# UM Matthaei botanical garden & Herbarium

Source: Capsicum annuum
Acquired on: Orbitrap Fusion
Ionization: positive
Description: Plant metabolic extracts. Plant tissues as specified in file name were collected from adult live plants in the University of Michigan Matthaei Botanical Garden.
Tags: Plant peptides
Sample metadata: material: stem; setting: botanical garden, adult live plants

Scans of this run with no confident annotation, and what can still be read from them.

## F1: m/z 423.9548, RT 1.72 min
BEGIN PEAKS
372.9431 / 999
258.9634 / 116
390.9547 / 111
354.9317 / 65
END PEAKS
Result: Likely inorganic or metal-containing ion.

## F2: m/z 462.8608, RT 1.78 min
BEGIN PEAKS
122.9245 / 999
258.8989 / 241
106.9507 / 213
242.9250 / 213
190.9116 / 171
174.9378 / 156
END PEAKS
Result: Likely inorganic or metal-containing ion.

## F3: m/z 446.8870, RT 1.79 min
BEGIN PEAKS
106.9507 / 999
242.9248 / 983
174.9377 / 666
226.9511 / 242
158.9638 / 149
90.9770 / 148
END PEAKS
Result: Likely inorganic or metal-containing ion.

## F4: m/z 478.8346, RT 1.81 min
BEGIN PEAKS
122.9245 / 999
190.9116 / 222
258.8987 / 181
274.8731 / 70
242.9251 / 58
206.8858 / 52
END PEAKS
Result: Likely inorganic or metal-containing ion.

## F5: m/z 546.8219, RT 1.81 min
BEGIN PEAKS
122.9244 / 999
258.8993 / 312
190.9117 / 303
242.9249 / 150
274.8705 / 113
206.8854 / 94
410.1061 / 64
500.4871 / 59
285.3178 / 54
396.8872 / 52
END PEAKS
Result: Likely inorganic or metal-containing ion.

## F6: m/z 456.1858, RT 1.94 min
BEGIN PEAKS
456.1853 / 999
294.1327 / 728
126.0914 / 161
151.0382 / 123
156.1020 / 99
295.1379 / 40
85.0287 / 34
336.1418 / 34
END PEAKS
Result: C21H30NO10+; most likely C21H29NO10 as [M+H]+. No structure assigned.
Annotated peaks: 456.1853 C21H30NO10+ (precursor); 294.1327 C15H20NO5+; 156.1020 C8H14NO2+; 151.0382 C8H7O3+; 126.0914 C7H12NO+; 85.0287 C4H5O2+

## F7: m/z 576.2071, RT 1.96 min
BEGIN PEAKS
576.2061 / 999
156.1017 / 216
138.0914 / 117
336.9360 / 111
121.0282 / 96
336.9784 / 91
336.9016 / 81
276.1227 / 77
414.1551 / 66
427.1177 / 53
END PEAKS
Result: C28H34NO12+; most likely C28H33NO12 as [M+H]+. No structure assigned. Likely class: Benzene and substituted derivatives. A better scan would help confirm this.
Annotated peaks: 576.2061 C28H34NO12+ (precursor); 427.1177 C26H19O6+; 414.1551 C22H24NO7+; 276.1227 C15H18NO4+; 156.1017 C8H14NO2+; 138.0914 C8H12NO+; 121.0282 C7H5O2+

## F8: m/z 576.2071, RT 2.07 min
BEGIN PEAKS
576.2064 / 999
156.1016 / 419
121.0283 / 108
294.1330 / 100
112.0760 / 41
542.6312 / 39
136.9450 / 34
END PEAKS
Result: Best ion formula, uncertain: C28H34NO12+.
Annotated peaks: 576.2064 C28H34NO12+ (precursor); 294.1330 C15H20NO5+; 156.1016 C8H14NO2+; 121.0283 C7H5O2+; 112.0760 C6H10NO+

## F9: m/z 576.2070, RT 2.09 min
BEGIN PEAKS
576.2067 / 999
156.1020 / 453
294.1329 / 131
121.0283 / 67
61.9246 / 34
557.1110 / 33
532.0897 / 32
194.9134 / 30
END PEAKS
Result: Best ion formula, uncertain: C28H34NO12+.
Annotated peaks: 576.2067 C28H34NO12+ (precursor); 294.1329 C15H20NO5+; 156.1020 C8H14NO2+; 121.0283 C7H5O2+

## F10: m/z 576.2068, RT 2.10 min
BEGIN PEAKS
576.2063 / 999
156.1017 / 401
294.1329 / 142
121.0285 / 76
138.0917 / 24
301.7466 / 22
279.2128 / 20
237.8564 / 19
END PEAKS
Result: Best ion formula, uncertain: C28H34NO12+.
Annotated peaks: 576.2063 C28H34NO12+ (precursor); 294.1329 C15H20NO5+; 156.1017 C8H14NO2+; 138.0917 C8H12NO+; 121.0285 C7H5O2+

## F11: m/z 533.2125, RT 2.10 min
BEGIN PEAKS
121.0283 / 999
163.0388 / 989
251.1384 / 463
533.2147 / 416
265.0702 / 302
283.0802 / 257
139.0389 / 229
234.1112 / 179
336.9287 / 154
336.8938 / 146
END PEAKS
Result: C26H33N2O10+; most likely C26H32N2O10 as [M+H]+. No structure assigned. A better scan would help confirm this.
Annotated peaks: 533.2147 C26H33N2O10+ (precursor); 283.0802 C13H15O7+; 265.0702 C13H13O6+; 251.1384 C13H19N2O3+; 163.0388 C9H7O3+; 139.0389 C7H7O3+; 121.0283 C7H5O2+

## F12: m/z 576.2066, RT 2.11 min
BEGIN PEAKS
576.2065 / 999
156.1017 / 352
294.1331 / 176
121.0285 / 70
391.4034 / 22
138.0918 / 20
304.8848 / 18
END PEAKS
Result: Best ion formula, uncertain: C28H34NO12+.
Annotated peaks: 576.2065 C28H34NO12+ (precursor); 294.1331 C15H20NO5+; 156.1017 C8H14NO2+; 138.0918 C8H12NO+; 121.0285 C7H5O2+

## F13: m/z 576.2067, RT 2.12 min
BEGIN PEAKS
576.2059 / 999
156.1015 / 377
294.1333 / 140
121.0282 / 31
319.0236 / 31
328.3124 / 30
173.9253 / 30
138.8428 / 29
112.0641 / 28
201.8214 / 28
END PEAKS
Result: C28H34NO12+; most likely C28H33NO12 as [M+H]+. No structure assigned. Likely class: Benzene and substituted derivatives. A better scan would help confirm this.
Annotated peaks: 576.2059 C28H34NO12+ (precursor); 294.1333 C15H20NO5+; 156.1015 C8H14NO2+; 121.0282 C7H5O2+

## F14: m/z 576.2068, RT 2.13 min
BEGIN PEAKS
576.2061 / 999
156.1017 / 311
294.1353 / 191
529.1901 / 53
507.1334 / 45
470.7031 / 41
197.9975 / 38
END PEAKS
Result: The ion is C28H34NO12+. A better scan would help confirm this.

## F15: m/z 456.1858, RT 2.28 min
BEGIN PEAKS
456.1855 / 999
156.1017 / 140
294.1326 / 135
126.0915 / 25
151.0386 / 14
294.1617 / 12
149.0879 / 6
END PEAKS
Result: Best ion formula, uncertain: C21H30NO10+. A better scan would help confirm this.
Annotated peaks: 456.1855 C21H30NO10+ (precursor); 294.1326 C15H20NO5+; 156.1017 C8H14NO2+; 151.0386 C8H7O3+

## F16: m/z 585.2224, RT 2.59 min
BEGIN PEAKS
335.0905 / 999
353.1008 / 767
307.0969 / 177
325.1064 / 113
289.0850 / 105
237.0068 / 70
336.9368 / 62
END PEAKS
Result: Tentative formulas, best first: C33H33N2O8+, score 0.42.

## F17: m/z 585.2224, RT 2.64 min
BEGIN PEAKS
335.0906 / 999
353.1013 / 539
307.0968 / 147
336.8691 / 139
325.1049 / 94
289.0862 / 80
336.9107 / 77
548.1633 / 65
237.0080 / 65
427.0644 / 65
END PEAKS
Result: Tentative formulas, best first: C29H39NaO9P+, score 0.10.

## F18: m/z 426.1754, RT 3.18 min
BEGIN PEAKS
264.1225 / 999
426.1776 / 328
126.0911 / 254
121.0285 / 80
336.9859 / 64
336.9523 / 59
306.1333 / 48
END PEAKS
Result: C20H28NO9+; most likely C20H27NO9 as [M+H]+. No structure assigned.
Annotated peaks: 426.1776 C20H28NO9+ (precursor); 306.1333 C16H20NO5+; 264.1225 C14H18NO4+; 126.0911 C7H12NO+; 121.0285 C7H5O2+

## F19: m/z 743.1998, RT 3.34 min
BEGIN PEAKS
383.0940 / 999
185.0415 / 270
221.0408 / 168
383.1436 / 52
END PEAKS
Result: Best ion formula, uncertain: C30H40NaO20+.
Annotated peaks: 383.1436 C29H19O+; 383.0940 C15H20NaO10+; 185.0415 C6H10NaO5+

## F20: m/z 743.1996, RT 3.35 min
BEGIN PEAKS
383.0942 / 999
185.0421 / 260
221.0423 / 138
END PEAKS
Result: Best ion formula, uncertain: C30H40NaO20+.
Annotated peaks: 383.0942 C15H20NaO10+; 221.0423 C9H10NaO5+; 185.0421 C6H10NaO5+

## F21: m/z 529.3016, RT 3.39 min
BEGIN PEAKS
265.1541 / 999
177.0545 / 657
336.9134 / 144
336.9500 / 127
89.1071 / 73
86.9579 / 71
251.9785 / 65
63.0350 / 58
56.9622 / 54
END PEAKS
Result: Best ion formula, uncertain: C28H41N4O6+.
Annotated peaks: 265.1541 C14H21N2O3+; 177.0545 C10H9O3+; 89.1071 C4H13N2+

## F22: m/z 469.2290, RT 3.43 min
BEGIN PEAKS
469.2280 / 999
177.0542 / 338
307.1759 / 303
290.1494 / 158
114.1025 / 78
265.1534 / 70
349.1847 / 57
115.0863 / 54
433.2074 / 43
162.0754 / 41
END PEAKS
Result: C21H33N4O8+; most likely C21H32N4O8 as [M+H]+. No structure assigned.
Annotated peaks: 469.2280 C21H33N4O8+ (precursor); 433.2074 C21H29N4O6+ (2 H2O lost); 349.1847 C16H29O8+; 307.1759 C15H23N4O3+; 290.1494 C15H20N3O3+; 265.1534 C14H21N2O3+; 177.0542 C10H9O3+; 162.0754 C6H12NO4+; 115.0863 C5H11N2O+; 114.1025 C5H12N3+

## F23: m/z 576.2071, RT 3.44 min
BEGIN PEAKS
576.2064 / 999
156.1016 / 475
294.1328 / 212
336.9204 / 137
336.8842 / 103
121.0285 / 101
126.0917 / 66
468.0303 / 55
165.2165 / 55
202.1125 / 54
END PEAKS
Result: Best ion formula, uncertain: C28H34NO12+.
Annotated peaks: 576.2064 C28H34NO12+ (precursor); 294.1328 C15H20NO5+; 156.1016 C8H14NO2+; 126.0917 C7H12NO+; 121.0285 C7H5O2+

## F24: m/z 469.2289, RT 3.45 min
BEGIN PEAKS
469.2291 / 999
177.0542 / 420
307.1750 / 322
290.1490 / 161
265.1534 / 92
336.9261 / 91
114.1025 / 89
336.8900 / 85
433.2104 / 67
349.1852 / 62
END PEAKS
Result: C21H33N4O8+; most likely C21H32N4O8 as [M+H]+. No structure assigned.
Annotated peaks: 469.2291 C21H33N4O8+ (precursor); 349.1852 C16H29O8+; 307.1750 C14H27O7+; 290.1490 C15H20N3O3+; 265.1534 C14H21N2O3+; 177.0542 C10H9O3+; 114.1025 C5H12N3+

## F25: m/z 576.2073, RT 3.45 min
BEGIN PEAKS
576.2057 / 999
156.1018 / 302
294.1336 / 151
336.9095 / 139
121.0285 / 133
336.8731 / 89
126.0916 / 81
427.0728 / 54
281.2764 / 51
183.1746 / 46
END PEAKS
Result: Best ion formula, uncertain: C28H34NO12+.
Annotated peaks: 576.2057 C28H34NO12+ (precursor); 427.0728 C17H17NO12+•; 294.1336 C15H20NO5+; 183.1746 C12H23O+; 156.1018 C8H14NO2+; 126.0916 C7H12NO+; 121.0285 C7H5O2+

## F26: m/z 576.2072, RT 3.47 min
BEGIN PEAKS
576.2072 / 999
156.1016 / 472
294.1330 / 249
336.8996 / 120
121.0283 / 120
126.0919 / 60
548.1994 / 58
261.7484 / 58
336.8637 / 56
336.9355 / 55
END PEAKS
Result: C28H34NO12+; most likely C28H33NO12 as [M+H]+. No structure assigned. Likely class: Benzene and substituted derivatives. A better scan would help confirm this.
Annotated peaks: 576.2072 C28H34NO12+ (precursor); 294.1330 C15H20NO5+; 156.1016 C8H14NO2+; 126.0919 C7H12NO+; 121.0283 C7H5O2+

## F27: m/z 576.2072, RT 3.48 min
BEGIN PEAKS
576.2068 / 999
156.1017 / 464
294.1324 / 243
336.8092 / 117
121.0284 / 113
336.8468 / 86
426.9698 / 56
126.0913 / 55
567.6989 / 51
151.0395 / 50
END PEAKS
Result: Best ion formula, uncertain: C28H34NO12+.
Annotated peaks: 576.2068 C28H34NO12+ (precursor); 294.1324 C15H20NO5+; 156.1017 C8H14NO2+; 151.0395 C8H7O3+; 126.0913 C7H12NO+; 121.0284 C7H5O2+

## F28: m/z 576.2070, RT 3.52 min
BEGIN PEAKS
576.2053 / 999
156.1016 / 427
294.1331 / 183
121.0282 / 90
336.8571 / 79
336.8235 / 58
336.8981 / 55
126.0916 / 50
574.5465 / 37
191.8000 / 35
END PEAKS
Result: Best ion formula, uncertain: C28H34NO12+.
Annotated peaks: 576.2053 C28H34NO12+ (precursor); 294.1331 C15H20NO5+; 156.1016 C8H14NO2+; 126.0916 C7H12NO+; 121.0282 C7H5O2+

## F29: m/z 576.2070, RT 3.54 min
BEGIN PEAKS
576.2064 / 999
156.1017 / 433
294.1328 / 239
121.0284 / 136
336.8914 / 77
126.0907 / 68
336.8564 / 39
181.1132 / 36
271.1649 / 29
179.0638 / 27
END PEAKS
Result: Best ion formula, uncertain: C28H34NO12+.
Annotated peaks: 576.2064 C28H34NO12+ (precursor); 294.1328 C15H20NO5+; 156.1017 C8H14NO2+; 126.0907 C7H12NO+; 121.0284 C7H5O2+

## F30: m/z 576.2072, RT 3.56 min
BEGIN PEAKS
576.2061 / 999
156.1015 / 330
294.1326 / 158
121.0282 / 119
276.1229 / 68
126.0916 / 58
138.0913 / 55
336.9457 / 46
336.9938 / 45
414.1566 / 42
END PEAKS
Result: Best ion formula, uncertain: C28H34NO12+.
Annotated peaks: 576.2061 C28H34NO12+ (precursor); 294.1326 C15H20NO5+; 276.1229 C15H18NO4+; 156.1015 C8H14NO2+; 138.0913 C8H12NO+; 126.0916 C7H12NO+; 121.0282 C7H5O2+

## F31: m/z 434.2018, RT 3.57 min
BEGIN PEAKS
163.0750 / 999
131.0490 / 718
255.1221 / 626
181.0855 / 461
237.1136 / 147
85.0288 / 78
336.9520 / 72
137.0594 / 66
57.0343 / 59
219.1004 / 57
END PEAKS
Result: [M+NH4]+ of C19H28O10; a weak lead is COc1cc(C=CCO)ccc1OC(CO)COC1OC(CO)C(O)C(O)C1O or something close to it.
Annotated peaks: 255.1221 C13H19O5+; 237.1136 C16H15NO+•; 219.1004 C13H15O3+; 181.0855 C10H13O3+; 163.0750 C10H11O2+; 137.0594 C8H9O2+; 131.0490 C9H7O+; 85.0288 C4H5O2+; 57.0343 C3H5O+
Candidates for C19H28O10 [M+NH4]+, with the chance of each: COc1cc(C=CCO)ccc1OC(CO)COC1OC(CO)C(O)C(O)C1O, p=28%; COc1cc(C=CCOC(CO)COC2OC(CO)C(O)C(O)C2O)ccc1O, p=13%; not listed, p=59%

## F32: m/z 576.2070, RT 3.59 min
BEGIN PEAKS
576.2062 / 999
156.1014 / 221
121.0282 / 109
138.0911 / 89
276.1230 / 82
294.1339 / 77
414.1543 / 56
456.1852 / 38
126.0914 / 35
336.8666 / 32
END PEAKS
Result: C28H34NO12+; most likely C28H33NO12 as [M+H]+. No structure assigned. Likely class: Benzene and substituted derivatives.
Annotated peaks: 576.2062 C28H34NO12+ (precursor); 456.1852 C21H30NO10+; 414.1543 C22H24NO7+; 294.1339 C15H20NO5+; 276.1230 C15H18NO4+; 156.1014 C8H14NO2+; 138.0911 C8H12NO+; 126.0914 C7H12NO+; 121.0282 C7H5O2+

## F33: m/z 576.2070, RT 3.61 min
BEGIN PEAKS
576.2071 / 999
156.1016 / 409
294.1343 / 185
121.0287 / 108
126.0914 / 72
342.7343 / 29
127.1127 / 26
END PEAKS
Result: Best ion formula, uncertain: C28H34NO12+.
Annotated peaks: 576.2071 C28H34NO12+ (precursor); 294.1343 C15H20NO5+; 156.1016 C8H14NO2+; 126.0914 C7H12NO+; 121.0287 C7H5O2+

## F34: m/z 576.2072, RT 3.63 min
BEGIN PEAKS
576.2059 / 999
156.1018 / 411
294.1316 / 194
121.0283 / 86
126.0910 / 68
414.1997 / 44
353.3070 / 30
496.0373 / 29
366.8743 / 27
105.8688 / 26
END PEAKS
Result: Best ion formula, uncertain: C28H34NO12+.
Annotated peaks: 576.2059 C28H34NO12+ (precursor); 156.1018 C8H14NO2+; 126.0910 C7H12NO+; 121.0283 C7H5O2+
